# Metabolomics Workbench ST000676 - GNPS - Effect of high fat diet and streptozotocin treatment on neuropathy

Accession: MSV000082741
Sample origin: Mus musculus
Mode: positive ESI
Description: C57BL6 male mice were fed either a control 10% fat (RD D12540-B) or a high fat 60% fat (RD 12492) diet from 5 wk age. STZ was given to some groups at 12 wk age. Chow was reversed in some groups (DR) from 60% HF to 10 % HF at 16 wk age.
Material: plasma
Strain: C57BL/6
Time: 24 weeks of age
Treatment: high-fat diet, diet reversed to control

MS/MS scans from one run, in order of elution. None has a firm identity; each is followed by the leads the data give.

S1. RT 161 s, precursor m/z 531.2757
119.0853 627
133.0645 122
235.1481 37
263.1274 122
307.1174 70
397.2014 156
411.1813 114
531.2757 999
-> Tentative composition C33H39O6+. This ion alone may not settle the call.
Peak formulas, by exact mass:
- m/z 531.2757 C33H39O6+ (precursor)
- m/z 411.1813 C24H27O6+
- m/z 397.2014 C24H29O5+
- m/z 307.1174 C16H19O6+
- m/z 263.1274 C15H19O4+
- m/z 235.1481 C18H19+
- m/z 133.0645 C9H9O+
- m/z 119.0853 C9H11+

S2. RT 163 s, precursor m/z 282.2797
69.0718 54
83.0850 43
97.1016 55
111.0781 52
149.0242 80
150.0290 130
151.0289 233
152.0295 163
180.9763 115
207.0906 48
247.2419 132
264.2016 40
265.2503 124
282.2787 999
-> Tentative composition C18H36NO+.

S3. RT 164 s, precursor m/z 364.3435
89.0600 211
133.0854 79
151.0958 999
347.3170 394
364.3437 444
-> Likely 2-[2-(2-tetradecoxyethoxy)ethoxy]ethanol, CCCCCCCCCCCCCCOCCOCCOCCO or a close isomer (C20H42O4, [M+NH4]+).
Peak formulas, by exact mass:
- m/z 364.3437 C20H46NO4+ (precursor)
- m/z 347.3170 C20H43O4+ loss of NH3
- m/z 151.0958 C6H15O4+
Ranked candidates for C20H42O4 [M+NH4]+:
- 2-[2-(2-tetradecoxyethoxy)ethoxy]ethanol, CCCCCCCCCCCCCCOCCOCCOCCO, p=0.72
- none of these, p=0.28

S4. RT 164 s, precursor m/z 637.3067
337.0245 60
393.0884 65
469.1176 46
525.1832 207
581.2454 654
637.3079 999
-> Tentative composition C33H51O8P2+. This ion alone may not settle the call.
Peak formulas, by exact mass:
- m/z 637.3079 C33H51O8P2+ (precursor)
- m/z 581.2454 C29H43O8P2+ loss of C4H8
- m/z 469.1176 C21H27O8P2+

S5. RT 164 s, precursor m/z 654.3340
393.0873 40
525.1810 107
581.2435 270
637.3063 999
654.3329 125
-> [M+NH4]+ of C33H50O8P2; best candidate, uncertain: CC(C)(C)c1ccc(OP2(=O)OCC3(CO2)COP(=O)(Oc2ccc(C(C)(C)C)cc2C(C)(C)C)OC3)c(C(C)(C)C)c1.
Peak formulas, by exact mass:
- m/z 654.3329 C33H54NO8P2+ (precursor)
- m/z 637.3063 C33H51O8P2+ loss of NH3
- m/z 581.2435 C29H43O8P2+ loss of C4H11N
- m/z 525.1810 C25H35O8P2+
Ranked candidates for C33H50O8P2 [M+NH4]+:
- CC(C)(C)c1ccc(OP2(=O)OCC3(CO2)COP(=O)(Oc2ccc(C(C)(C)C)cc2C(C)(C)C)OC3)c(C(C)(C)C)c1, p=0.63
- none of these, p=0.37

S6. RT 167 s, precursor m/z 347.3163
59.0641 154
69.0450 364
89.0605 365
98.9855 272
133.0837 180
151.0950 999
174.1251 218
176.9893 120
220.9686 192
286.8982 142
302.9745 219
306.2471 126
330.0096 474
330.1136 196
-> Tentative composition C20H43O4+. This scan alone may not settle the call.

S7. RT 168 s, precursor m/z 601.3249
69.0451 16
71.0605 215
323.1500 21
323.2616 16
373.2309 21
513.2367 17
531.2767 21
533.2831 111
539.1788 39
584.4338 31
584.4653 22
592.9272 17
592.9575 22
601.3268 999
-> Small ions: 71.0605 C3H7N2+, 69.0451 C3H5N2+. No confident formula. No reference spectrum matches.

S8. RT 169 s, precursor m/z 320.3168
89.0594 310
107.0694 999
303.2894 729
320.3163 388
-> [M+NH4]+ of C18H38O3; a weak lead is 2-(2-tetradecoxyethoxy)ethanol, CCCCCCCCCCCCCCOCCOCCO or something close to it.
Peak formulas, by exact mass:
- m/z 320.3163 C18H42NO3+ (precursor)
- m/z 303.2894 C18H39O3+ loss of NH3
- m/z 107.0694 C4H11O3+
Ranked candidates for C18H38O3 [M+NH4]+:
- 2-(2-tetradecoxyethoxy)ethanol, CCCCCCCCCCCCCCOCCOCCO, p=0.62
- none of these, p=0.38

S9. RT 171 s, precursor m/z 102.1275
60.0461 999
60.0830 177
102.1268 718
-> Tentative composition C6H16N+.

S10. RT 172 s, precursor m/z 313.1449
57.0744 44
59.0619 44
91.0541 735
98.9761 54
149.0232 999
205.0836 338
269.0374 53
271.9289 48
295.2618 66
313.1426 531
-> Likely Benzyl butyl phthalate, CCCCOC(=O)c1ccccc1C(=O)OCc1ccccc1 or a close isomer (C19H20O4, [M+H]+). This scan alone may not settle the call.
Peak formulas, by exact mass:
- m/z 313.1426 C19H21O4+ (precursor)
- m/z 149.0232 C8H5O3+
- m/z 91.0541 C7H7+
Ranked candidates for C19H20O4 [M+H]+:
- Benzyl butyl phthalate, CCCCOC(=O)c1ccccc1C(=O)OCc1ccccc1, p=0.85
- none of these, p=0.15

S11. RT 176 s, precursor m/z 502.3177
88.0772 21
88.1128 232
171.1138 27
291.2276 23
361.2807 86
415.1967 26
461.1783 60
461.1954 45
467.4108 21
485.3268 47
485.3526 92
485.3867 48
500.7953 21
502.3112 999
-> Small ions: 88.1128 C5H14N+. No confident formula. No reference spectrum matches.

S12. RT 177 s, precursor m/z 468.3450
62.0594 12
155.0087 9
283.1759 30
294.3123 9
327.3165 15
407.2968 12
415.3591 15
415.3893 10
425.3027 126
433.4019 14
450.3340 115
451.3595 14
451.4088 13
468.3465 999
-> Mass differences fit H2O to 450.3340. Ranked ion formulas (unconfirmed): C25H46N3O5+ (49% of fragment height). Top candidate: [M+H]+ of C25H45N3O5. Assuming C25H46N3O5+: peaks explained: 450.3340 C25H44N3O4+, 425.3027 C23H41N2O5+, 155.0087 C5H3N2O4+, 62.0594 C2H8NO+. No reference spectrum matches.

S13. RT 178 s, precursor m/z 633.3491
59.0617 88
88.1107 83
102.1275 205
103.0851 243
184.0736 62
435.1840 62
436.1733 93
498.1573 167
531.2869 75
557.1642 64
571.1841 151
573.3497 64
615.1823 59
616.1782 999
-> Small ions: 102.1275 C6H16N+, 88.1107 C5H14N+. No confident formula. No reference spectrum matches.

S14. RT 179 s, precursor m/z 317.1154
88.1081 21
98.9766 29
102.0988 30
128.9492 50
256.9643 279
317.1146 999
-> Tentative composition C16H22KO4+. This ion alone may not settle the call.

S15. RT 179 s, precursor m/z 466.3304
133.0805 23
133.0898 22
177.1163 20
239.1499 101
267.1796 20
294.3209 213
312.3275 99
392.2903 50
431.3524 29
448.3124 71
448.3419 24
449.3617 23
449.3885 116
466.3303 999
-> Composition C23H49NO6P+; not identified further. This scan alone may not settle the call.

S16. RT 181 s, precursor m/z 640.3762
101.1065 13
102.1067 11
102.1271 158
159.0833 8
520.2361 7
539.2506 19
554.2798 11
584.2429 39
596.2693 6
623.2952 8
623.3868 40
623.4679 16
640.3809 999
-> Small ions: 102.1271 C6H16N+, 101.1065 C5H13N2+. No confident formula. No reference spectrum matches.

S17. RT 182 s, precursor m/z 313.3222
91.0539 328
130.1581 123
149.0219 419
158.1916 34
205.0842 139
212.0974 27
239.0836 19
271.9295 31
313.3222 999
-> Tentative composition C19H41N2O+.

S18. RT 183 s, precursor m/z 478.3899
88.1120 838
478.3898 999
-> Composition C29H52NO4+; not identified further. This scan alone may not settle the call.
Peak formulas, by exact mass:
- m/z 478.3898 C29H52NO4+ (precursor)
- m/z 88.1120 C5H14N+

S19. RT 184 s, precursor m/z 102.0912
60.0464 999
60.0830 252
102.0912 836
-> Tentative composition C5H12NO+.

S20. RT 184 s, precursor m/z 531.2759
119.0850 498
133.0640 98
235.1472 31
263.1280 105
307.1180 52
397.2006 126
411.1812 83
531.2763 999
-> Tentative composition C33H39O6+. This ion alone may not settle the call.
Peak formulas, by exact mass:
- m/z 531.2763 C33H39O6+ (precursor)
- m/z 411.1812 C24H27O6+
- m/z 397.2006 C24H29O5+
- m/z 307.1180 C16H19O6+
- m/z 263.1280 C15H19O4+
- m/z 235.1472 C18H19+
- m/z 133.0640 C9H9O+
- m/z 119.0850 C9H11+

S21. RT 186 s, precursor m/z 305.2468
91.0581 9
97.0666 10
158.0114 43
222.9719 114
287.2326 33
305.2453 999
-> Composition C18H34NaO2+; not identified further. This ion alone may not settle the call.

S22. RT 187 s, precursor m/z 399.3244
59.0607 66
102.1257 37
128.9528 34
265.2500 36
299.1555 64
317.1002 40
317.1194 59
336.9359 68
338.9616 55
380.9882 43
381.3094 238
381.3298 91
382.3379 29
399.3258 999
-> Tentative composition C27H43O2+. This scan alone may not settle the call.

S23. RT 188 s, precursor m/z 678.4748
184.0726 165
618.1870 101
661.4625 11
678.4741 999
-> A weak lead: PC 27:1;O, C35H68NO9P, [M+H]+.
Peak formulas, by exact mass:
- m/z 678.4741 C35H69NO9P+ (precursor)
- m/z 184.0726 C5H15NO4P+

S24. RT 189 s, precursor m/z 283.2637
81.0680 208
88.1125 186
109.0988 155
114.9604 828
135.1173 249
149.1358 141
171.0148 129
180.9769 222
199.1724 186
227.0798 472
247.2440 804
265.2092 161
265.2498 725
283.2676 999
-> No confident formula. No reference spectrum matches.

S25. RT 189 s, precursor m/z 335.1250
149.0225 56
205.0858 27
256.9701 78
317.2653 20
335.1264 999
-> Tentative composition C19H20NaO4+. This ion alone may not settle the call.

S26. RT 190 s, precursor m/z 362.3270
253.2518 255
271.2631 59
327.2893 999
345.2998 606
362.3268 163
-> Likely the lipid MG 17:0 (C20H40O4, [M+NH4]+).
Peak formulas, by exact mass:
- m/z 362.3268 C20H44NO4+ (precursor)
- m/z 345.2998 C20H41O4+ loss of NH3
- m/z 327.2893 C20H39O3+ loss of H2O + NH3
- m/z 271.2631 C17H35O2+ loss of C3H9NO2
- m/z 253.2518 C17H33O+

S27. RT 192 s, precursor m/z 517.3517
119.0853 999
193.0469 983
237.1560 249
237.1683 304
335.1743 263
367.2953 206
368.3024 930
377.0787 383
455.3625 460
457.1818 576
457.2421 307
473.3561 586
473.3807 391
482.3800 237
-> Small ions: 119.0853 C9H11+. No confident formula. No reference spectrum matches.

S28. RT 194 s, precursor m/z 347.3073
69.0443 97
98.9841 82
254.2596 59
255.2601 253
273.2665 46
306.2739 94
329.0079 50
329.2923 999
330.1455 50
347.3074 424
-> Tentative composition C22H39N2O+. This scan alone may not settle the call.
Peak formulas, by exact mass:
- m/z 347.3074 C22H39N2O+ (precursor)
- m/z 329.2923 C22H37N2+ loss of H2O
- m/z 69.0443 C3H5N2+

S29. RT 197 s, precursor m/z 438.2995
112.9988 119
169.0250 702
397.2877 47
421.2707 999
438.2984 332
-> Mass differences fit NH3 to 421.2707. Ranked ion formulas (unconfirmed): C21H45NO6P+ (67% of fragment height). Assuming C21H45NO6P+: peaks explained: 421.2707 C21H42O6P+, 169.0250 C4H10O5P+, 112.9988 CH6O4P+. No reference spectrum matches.
